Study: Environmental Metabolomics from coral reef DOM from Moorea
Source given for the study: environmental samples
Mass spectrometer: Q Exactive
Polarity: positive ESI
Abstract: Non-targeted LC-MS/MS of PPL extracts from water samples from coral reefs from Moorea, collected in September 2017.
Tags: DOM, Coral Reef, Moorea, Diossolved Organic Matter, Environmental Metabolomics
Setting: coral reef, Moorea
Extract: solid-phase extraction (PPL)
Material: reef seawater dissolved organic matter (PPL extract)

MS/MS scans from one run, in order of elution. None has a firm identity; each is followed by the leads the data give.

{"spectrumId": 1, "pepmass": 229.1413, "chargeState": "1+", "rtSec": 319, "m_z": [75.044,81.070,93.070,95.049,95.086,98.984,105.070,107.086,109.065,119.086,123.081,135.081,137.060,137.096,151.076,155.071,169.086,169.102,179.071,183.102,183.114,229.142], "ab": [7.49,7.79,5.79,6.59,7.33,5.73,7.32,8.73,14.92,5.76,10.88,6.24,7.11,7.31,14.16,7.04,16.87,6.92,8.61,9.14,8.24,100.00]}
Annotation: Low-mass fragments fit 169.086 C9H13O3+, 155.071 C8H11O3+, 75.044 C3H7O2+. Formula: undetermined. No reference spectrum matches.

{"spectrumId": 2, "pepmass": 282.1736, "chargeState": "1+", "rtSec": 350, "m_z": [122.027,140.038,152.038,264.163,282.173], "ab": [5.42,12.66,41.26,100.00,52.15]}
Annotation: Formula: undetermined. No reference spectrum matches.

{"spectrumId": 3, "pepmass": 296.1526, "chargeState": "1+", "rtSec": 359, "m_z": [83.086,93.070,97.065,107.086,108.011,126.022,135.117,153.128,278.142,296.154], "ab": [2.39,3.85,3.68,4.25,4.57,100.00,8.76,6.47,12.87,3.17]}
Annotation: Low-mass fragments fit 153.128 C10H17O+, 135.117 C10H15+. Formula: undetermined. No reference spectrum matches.

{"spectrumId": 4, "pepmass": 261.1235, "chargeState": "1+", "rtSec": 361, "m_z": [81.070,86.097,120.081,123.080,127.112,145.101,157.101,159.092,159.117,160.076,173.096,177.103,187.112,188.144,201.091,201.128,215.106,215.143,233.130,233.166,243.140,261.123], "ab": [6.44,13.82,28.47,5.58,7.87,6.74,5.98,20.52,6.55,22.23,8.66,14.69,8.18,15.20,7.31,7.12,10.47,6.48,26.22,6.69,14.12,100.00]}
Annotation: Low-mass fragments fit 159.117 C12H15+, 159.092 C10H11N2+, 157.101 C12H13+, 145.101 C11H13+, 127.112 C8H15O+, 123.080 C8H11O+, 120.081 C8H10N+, 86.097 C5H12N+, 81.070 C6H9+. Commonly read as 159.092 (tryptophan immonium), 120.081 (phenylalanine immonium), 86.097 (leucine or isoleucine immonium), though other structures fit. Formula: undetermined. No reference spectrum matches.

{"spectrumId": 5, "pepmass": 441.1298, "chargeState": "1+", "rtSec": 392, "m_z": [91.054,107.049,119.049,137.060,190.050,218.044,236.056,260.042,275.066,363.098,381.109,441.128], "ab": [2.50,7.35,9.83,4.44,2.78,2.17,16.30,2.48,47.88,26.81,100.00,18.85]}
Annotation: Low-mass fragments fit 107.049 C7H7O+. Formula: undetermined. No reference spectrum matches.

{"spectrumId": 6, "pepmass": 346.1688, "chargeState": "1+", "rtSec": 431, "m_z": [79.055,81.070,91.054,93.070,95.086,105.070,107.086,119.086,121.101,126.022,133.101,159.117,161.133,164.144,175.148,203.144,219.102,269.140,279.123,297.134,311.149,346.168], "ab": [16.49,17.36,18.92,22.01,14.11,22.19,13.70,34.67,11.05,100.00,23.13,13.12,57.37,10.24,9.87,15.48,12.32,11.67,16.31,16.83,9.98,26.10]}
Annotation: Low-mass fragments fit 164.144 C11H18N+, 161.133 C12H17+, 159.117 C12H15+, 133.101 C10H13+, 121.101 C9H13+, 119.086 C9H11+, 107.086 C8H11+, 105.070 C8H9+, 95.086 C7H11+, 93.070 C7H9+, 91.054 C7H7+, 81.070 C6H9+, 79.055 C6H7+. Commonly read as 91.054 (benzyl or tropylium), though other structures fit. Formula: undetermined. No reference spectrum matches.

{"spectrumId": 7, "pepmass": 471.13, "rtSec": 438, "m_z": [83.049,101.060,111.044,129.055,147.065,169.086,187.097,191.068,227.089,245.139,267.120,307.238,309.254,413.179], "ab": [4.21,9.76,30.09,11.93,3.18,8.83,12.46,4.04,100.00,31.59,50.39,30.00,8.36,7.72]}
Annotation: Low-mass fragments fit 169.086 C9H13O3+, 129.055 C6H9O3+, 111.044 C6H7O2+, 101.060 C5H9O2+. Formula: undetermined. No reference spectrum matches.

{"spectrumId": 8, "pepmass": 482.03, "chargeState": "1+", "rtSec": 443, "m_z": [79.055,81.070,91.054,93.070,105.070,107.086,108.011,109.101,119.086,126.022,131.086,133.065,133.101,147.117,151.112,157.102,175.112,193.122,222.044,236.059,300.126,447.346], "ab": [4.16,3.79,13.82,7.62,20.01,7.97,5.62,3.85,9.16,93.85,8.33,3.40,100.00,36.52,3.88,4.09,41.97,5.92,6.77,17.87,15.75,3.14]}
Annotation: Low-mass fragments fit 147.117 C11H15+, 133.101 C10H13+, 131.086 C10H11+, 119.086 C9H11+, 107.086 C8H11+, 105.070 C8H9+, 93.070 C7H9+, 91.054 C7H7+. Formula: undetermined. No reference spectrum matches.
